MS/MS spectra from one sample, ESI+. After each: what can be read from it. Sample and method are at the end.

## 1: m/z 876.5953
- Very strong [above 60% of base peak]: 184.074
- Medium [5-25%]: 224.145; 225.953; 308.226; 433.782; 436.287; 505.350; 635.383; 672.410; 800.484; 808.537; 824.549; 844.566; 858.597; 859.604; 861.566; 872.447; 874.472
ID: Ion formula probably C46H87NO12P+. (p = 0.77). Observed at 440 s.
Peaks: m/z 844.566 C45H83NO11P+ (loss of CH4O) | m/z 672.410 C31H63NO12P+ | m/z 505.350 C30H49O6+ | m/z 184.074 C5H15NO4P+

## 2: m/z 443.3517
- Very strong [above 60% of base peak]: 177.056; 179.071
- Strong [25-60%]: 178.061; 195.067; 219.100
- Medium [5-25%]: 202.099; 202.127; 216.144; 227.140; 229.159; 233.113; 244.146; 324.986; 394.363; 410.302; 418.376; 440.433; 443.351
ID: Ion formula probably C29H47O3+. Observed at 585 s.

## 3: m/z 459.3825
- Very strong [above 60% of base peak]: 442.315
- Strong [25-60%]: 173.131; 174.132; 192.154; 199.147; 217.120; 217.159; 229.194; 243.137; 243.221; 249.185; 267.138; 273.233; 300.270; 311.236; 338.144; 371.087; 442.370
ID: Ion formula probably C30H51O3+. Some main peaks are unassigned, so the spectrum may be mixed. Observed at 425 s.

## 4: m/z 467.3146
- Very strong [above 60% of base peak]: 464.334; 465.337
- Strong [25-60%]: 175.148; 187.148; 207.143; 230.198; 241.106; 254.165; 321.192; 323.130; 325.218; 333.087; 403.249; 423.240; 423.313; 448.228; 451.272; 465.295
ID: Ion formula probably C30H43O4+. Some main peaks are unassigned, so the spectrum may be mixed. Observed at 304 s.

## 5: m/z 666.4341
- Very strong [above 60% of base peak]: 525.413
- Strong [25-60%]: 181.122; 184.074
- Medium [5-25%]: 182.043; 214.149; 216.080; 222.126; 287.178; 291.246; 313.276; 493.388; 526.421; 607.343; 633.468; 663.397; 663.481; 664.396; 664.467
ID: Ion formula probably C33H65NO10P+. (p = 0.57). Observed at 458 s.
Peaks: m/z 526.421 C27H61NO6P+ | m/z 525.413 C31H57O6+ | m/z 493.388 C30H53O5+ | m/z 313.276 C22H35N+• | m/z 222.126 C9H21NO3P+ | m/z 216.080 C16H10N+ | m/z 181.122 C11H17O2+

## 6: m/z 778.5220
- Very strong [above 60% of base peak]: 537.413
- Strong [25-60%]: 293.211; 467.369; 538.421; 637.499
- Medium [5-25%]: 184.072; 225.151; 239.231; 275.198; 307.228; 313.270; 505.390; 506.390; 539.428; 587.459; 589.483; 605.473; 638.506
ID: Ion formula probably C40H77NO11P+. (p = 0.63). Observed at 497 s.
Peaks: m/z 638.506 C38H71O5P+• | m/z 589.483 C37H65O5+ | m/z 587.459 C37H64O3P+ | m/z 539.428 C32H59O6+ | m/z 538.421 C28H61NO6P+ | m/z 537.413 C32H57O6+ | m/z 505.390 C31H53O5+ | m/z 293.211 C18H29O3+ | m/z 184.072 C5H15NO4P+

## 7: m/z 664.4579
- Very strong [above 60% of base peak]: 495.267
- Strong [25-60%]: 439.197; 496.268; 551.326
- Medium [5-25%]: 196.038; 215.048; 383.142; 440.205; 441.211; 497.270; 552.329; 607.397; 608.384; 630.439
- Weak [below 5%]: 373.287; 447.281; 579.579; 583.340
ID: Likely formula C42H63O4P ([M+H]+, ion C42H64O4P+). What was isolated is the M+1 isotope of that ion. (p = 0.78). Observed at 680 s.

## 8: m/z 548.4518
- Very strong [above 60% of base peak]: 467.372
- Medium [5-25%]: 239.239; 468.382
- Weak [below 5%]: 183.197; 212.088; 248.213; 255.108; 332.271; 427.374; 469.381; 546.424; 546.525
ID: Formula candidates: C30H62NO7+ (score 0.47, explains 47%). Observed at 575 s.

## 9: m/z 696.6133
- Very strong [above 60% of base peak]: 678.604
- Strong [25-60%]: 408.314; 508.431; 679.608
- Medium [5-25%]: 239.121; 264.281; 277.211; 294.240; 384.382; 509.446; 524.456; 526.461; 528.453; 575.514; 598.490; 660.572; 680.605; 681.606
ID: Ion formula probably C42H82NO6+. (p = 0.87). Observed at 700 s.
Peaks: m/z 678.604 C42H80NO5+ (loss of H2O) | m/z 384.382 C24H50NO2+

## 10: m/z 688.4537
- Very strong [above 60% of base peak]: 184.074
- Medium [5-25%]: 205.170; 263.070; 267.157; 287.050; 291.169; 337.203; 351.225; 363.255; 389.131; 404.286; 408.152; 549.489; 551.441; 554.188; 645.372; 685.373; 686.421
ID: Likely the lipid PS 30:1 (C36H68NO10P, [M+H-H2O]+). Observed at 458 s.

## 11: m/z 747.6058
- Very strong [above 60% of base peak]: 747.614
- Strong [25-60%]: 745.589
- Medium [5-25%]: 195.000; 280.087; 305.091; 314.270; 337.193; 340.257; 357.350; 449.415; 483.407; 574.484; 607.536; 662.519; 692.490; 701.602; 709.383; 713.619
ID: Neutral losses: H2S to 713.619, CH2O2 to 701.602. Observed at 666 s.

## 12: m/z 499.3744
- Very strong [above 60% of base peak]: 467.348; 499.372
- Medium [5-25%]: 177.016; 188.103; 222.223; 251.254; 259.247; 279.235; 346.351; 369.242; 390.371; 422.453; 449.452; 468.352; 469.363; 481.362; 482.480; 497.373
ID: Formula candidates: C27H51N2O6+ (score 0.40, explains 43%). Neutral losses: CH4O to 467.348. Observed at 601 s.

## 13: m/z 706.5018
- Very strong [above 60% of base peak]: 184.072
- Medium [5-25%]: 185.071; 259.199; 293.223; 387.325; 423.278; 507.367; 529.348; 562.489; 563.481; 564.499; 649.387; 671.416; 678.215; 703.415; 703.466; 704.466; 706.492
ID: Tentatively the lipid PS O-31:1 (C37H72NO9P, [M+H]+). (p = 0.57). Observed at 493 s.
Peaks: m/z 564.499 C35H66NO4+ | m/z 563.481 C32H68O5P+ | m/z 529.348 C25H54O9P+ | m/z 387.325 C26H43O2+ | m/z 293.223 C15H34O3P+ | m/z 184.072 C5H15NO4P+

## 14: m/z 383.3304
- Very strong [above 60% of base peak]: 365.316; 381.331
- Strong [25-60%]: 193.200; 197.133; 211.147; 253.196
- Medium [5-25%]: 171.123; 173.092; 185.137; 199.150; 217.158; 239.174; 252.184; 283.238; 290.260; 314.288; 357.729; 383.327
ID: The ion is C27H43O+. Possibly formed in the source. Some main peaks are unassigned, so the spectrum may be mixed. Observed at 601 s.

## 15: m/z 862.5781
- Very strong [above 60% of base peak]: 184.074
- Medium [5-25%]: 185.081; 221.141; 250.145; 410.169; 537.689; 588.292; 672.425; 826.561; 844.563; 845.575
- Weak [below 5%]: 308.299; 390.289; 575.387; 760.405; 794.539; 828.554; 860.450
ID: Ion formula probably C45H85NO12P+. Observed at 395 s.

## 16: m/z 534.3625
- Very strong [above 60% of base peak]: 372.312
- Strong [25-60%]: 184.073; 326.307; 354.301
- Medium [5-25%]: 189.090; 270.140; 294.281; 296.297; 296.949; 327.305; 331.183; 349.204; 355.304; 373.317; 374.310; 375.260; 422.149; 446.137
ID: Ion formula probably C27H52NO9+. Observed at 421 s.

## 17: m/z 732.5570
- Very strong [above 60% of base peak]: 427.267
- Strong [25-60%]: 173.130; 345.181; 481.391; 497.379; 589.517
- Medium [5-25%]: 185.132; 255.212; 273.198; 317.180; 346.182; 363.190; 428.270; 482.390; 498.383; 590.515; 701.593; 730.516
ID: Ion formula probably C40H79NO8P+. This scan alone may not settle the call. Observed at 628 s.

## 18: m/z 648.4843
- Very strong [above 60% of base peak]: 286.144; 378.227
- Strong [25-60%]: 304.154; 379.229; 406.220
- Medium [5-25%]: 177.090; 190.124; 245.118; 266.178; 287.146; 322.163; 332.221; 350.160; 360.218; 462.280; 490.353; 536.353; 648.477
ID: Formula candidates: C38H66NO7+ (score 0.44, explains 72%). Observed at 610 s.

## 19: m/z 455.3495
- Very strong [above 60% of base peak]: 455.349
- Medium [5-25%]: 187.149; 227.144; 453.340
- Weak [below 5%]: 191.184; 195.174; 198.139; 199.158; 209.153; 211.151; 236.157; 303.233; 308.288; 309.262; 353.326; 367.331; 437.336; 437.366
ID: Ion formula probably C30H47O3+. This scan alone may not settle the call. Observed at 549 s.

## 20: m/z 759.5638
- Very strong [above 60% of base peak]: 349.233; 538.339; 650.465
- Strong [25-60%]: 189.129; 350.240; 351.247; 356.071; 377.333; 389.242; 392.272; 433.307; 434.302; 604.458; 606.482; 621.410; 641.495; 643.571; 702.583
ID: Ion formula probably C41H80N2O8P+. This ion alone may not settle the call. Observed at 702 s.

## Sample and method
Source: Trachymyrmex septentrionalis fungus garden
Mass spectrometer: maXis
Extract: dichloromethane/methanol
Method: C18 reversed phase, ESI, maXis Q-TOF
Material: fungus garden
Dataset: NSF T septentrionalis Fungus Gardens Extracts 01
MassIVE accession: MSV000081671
